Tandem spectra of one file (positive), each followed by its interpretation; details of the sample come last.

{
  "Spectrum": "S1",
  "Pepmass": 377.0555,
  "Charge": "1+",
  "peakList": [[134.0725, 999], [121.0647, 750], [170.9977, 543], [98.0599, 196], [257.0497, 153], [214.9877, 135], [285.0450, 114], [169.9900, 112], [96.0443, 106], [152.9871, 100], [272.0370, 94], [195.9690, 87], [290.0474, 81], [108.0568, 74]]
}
Fragments with one fitting formula: 121.0647 C8H9O+, 98.0599 C5H8NO+, 96.0443 C5H6NO+. Tentative formulas, best first: C15H13N4O6S+ (96% of fragment height). Observed at 8.9 min.

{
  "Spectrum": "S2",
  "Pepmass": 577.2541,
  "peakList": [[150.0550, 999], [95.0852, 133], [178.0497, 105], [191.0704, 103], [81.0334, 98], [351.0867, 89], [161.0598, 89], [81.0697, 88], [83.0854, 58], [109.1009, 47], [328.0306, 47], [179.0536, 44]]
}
Ion C32H37N2O8+, likely [M+H]+ of C32H36N2O8; structure open. Observed at 8.8 min.
Annotated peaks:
81.0334 C5H5O+
81.0697 C6H9+
83.0854 C6H11+
95.0852 C7H11+
109.1009 C8H13+
150.0550 C8H8NO2+
161.0598 C10H9O2+
178.0497 C9H8NO3+
191.0704 C11H11O3+
351.0867 C20H15O6+
Ranked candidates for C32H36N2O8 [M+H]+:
CN1C(=O)C(=C(O)C=CC=CC=CC2C=CCCC2C=CC=CC=CC(O)=C2C(=O)C(CO)N(C)C2=O)C(=O)C1CO, p=0.44
something else, p=0.56

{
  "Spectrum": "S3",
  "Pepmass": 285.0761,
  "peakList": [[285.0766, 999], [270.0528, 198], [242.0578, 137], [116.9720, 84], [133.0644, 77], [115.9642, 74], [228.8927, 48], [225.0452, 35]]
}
Tentatively Acacetin, COc1ccc(-c2cc(=O)c3c(O)cc(O)cc3o2)cc1 (C16H12O5, [M+H]+). Likely class: Flavonoids. Observed at 8.9 min.
Annotated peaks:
133.0644 C9H9O+ loss of C7H4O4
242.0578 C14H10O4+•
270.0528 C15H10O5+•
285.0766 C16H13O5+ (precursor)
Ranked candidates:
Acacetin, COc1ccc(-c2cc(=O)c3c(O)cc(O)cc3o2)cc1 as [M+H]+, p=0.53
2-(3-hydroxy-4-methoxyphenyl)chromenylium-5,7-diol, COc1ccc(-c2ccc3c(O)cc(O)cc3[o+]2)cc1O as [M]+, p=0.04
biochanin A, COc1ccc(-c2coc3cc(O)cc(O)c3c2=O)cc1 as [M+H]+, p=0.04
something else, p=0.39

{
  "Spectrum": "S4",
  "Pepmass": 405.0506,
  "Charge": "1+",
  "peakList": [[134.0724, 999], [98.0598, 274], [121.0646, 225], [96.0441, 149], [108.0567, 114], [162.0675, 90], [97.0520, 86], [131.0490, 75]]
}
Tentative formulas, best first: C19H12F3N2O3S+ (98% of fragment height); C16H13N4O7S+ (96% of fragment height). The first would be C19H11F3N2O3S as [M+H]+. Under C19H12F3N2O3S+: assigned ions: 131.0490 C9H7O+, 121.0646 C8H9O+, 98.0598 C5H8NO+, 96.0441 C5H6NO+. Observed at 8.9 min.

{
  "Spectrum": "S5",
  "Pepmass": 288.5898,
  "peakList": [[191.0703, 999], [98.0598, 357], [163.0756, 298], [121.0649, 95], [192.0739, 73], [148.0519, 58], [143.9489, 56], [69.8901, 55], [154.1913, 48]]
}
Not annotated. Observed at 8.9 min.

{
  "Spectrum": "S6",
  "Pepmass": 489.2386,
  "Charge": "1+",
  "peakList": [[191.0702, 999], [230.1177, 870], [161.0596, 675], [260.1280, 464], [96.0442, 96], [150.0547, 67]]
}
Tentative composition C29H33N2O5+. Observed at 8.9 min.
Annotated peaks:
96.0442 C5H6NO+
150.0547 C8H8NO2+
161.0596 C10H9O2+
191.0702 C11H11O3+
230.1177 C14H16NO2+
260.1280 C15H18NO3+

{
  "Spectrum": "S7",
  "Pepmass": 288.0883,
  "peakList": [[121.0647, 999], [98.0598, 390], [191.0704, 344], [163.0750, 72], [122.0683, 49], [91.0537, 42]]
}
Fragments with one fitting formula: 121.0647 C8H9O+, 98.0598 C5H8NO+. Observed at 8.9 min.

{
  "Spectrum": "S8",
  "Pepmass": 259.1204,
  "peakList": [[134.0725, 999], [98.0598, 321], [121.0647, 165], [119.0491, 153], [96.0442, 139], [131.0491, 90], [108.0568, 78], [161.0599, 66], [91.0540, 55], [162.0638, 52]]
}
Fragments with one fitting formula: 121.0647 C8H9O+, 98.0598 C5H8NO+, 96.0442 C5H6NO+, 91.0540 C7H7+. Tentative formulas, best first: C11H20N2O3P+ (95% of fragment height). Observed at 8.9 min.

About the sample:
Source: Piper
Mass spectrometer: Orbitrap ID-X
Preparation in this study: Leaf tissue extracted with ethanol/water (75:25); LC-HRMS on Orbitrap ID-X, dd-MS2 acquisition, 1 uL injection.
This injection: method: LC-HRMS Orbitrap ID-X, dd-MS2, 1 uL injection; material: leaf; extract: ethanol/water 75:25
Dataset: Piper Plants LC-HRMS Screening
Accession: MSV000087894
